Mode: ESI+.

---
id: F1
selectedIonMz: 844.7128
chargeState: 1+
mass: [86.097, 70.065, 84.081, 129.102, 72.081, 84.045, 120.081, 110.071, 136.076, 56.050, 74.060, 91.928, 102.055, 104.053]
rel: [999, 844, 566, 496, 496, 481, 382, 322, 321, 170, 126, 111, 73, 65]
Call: Small ions: 136.076 C8H10NO+, 129.102 C6H13N2O+, 120.081 C8H10N+, 110.071 C5H8N3+, 102.055 C4H8NO2+, 86.097 C5H12N+, 84.081 C5H10N+, 84.045 C4H6NO+, 74.060 C3H8NO+, 72.081 C4H10N+, 70.065 C4H8N+, 56.050 C3H6N+. Eluted at 268 s.

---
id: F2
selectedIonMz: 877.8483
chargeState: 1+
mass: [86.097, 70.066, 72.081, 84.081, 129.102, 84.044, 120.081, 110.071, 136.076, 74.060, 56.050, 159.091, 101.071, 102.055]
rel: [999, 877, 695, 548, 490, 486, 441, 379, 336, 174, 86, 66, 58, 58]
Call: Small ions: 136.076 C8H10NO+, 129.102 C6H13N2O+, 120.081 C8H10N+, 110.071 C5H8N3+, 102.055 C4H8NO2+, 101.071 C4H9N2O+, 86.097 C5H12N+, 84.081 C5H10N+, 84.044 C4H6NO+, 74.060 C3H8NO+, 72.081 C4H10N+, 70.066 C4H8N+, 56.050 C3H6N+. Eluted at 270 s.

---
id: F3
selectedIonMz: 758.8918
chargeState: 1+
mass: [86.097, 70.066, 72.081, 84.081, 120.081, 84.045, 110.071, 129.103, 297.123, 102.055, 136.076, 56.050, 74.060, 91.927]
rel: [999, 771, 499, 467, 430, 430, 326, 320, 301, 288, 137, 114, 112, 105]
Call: Small ions: 136.076 C8H10NO+, 129.103 C6H13N2O+, 120.081 C8H10N+, 110.071 C5H8N3+, 102.055 C4H8NO2+, 86.097 C5H12N+, 84.081 C5H10N+, 84.045 C4H6NO+, 74.060 C3H8NO+, 72.081 C4H10N+, 70.066 C4H8N+, 56.050 C3H6N+. Eluted at 271 s.

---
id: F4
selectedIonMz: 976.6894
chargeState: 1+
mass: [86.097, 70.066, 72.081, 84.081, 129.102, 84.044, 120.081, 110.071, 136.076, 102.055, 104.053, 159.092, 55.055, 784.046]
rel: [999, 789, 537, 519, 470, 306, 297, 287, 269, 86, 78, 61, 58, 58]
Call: Small ions: 159.092 C10H11N2+, 136.076 C8H10NO+, 129.102 C6H13N2O+, 120.081 C8H10N+, 110.071 C5H8N3+, 102.055 C4H8NO2+, 86.097 C5H12N+, 84.081 C5H10N+, 84.044 C4H6NO+, 72.081 C4H10N+, 70.066 C4H8N+, 55.055 C4H7+. Eluted at 271 s.

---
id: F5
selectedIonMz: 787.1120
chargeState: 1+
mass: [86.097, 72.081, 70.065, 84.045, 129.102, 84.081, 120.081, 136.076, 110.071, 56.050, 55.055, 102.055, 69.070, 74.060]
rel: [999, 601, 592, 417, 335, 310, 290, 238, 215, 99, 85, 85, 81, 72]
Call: Small ions: 136.076 C8H10NO+, 129.102 C6H13N2O+, 120.081 C8H10N+, 110.071 C5H8N3+, 102.055 C4H8NO2+, 86.097 C5H12N+, 84.081 C5H10N+, 84.045 C4H6NO+, 74.060 C3H8NO+, 72.081 C4H10N+, 70.065 C4H8N+, 69.070 C5H9+, 56.050 C3H6N+, 55.055 C4H7+. Eluted at 290 s.

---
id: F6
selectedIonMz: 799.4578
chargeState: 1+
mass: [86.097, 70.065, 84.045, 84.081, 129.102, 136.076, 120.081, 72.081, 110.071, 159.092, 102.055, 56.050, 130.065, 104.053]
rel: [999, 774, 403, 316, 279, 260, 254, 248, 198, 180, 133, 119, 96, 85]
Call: Small ions: 159.092 C10H11N2+, 136.076 C8H10NO+, 130.065 C9H8N+, 129.102 C6H13N2O+, 120.081 C8H10N+, 110.071 C5H8N3+, 102.055 C4H8NO2+, 86.097 C5H12N+, 84.081 C5H10N+, 84.045 C4H6NO+, 72.081 C4H10N+, 70.065 C4H8N+, 56.050 C3H6N+. Eluted at 293 s.

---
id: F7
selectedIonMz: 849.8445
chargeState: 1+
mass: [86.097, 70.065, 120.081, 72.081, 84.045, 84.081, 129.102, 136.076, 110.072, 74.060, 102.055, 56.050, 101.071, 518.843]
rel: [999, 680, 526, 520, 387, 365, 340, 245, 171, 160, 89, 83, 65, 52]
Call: Small ions: 136.076 C8H10NO+, 129.102 C6H13N2O+, 120.081 C8H10N+, 110.072 C5H8N3+, 102.055 C4H8NO2+, 101.071 C4H9N2O+, 86.097 C5H12N+, 84.081 C5H10N+, 84.045 C4H6NO+, 74.060 C3H8NO+, 72.081 C4H10N+, 70.065 C4H8N+, 56.050 C3H6N+. Eluted at 305 s.

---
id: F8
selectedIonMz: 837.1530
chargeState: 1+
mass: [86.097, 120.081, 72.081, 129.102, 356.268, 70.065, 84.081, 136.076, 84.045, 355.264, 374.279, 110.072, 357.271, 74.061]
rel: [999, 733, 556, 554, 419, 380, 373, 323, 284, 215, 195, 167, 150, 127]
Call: Small ions: 136.076 C8H10NO+, 129.102 C6H13N2O+, 120.081 C8H10N+, 110.072 C5H8N3+, 86.097 C5H12N+, 84.081 C5H10N+, 84.045 C4H6NO+, 74.061 C3H8NO+, 72.081 C4H10N+, 70.065 C4H8N+. Eluted at 305 s.

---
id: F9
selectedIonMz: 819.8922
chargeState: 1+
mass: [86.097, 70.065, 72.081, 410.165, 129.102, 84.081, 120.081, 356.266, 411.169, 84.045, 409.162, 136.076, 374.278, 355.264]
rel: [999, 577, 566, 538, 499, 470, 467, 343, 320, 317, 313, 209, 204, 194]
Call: Small ions: 136.076 C8H10NO+, 129.102 C6H13N2O+, 120.081 C8H10N+, 86.097 C5H12N+, 84.081 C5H10N+, 84.045 C4H6NO+, 72.081 C4H10N+, 70.065 C4H8N+. Eluted at 306 s.

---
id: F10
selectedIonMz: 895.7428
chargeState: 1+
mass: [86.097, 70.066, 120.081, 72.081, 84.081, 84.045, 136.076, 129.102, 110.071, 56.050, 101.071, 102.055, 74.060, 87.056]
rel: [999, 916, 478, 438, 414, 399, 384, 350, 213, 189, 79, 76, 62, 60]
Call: Small ions: 136.076 C8H10NO+, 129.102 C6H13N2O+, 120.081 C8H10N+, 110.071 C5H8N3+, 102.055 C4H8NO2+, 101.071 C4H9N2O+, 87.056 C3H7N2O+, 86.097 C5H12N+, 84.081 C5H10N+, 84.045 C4H6NO+, 74.060 C3H8NO+, 72.081 C4H10N+, 70.066 C4H8N+, 56.050 C3H6N+. Eluted at 308 s.
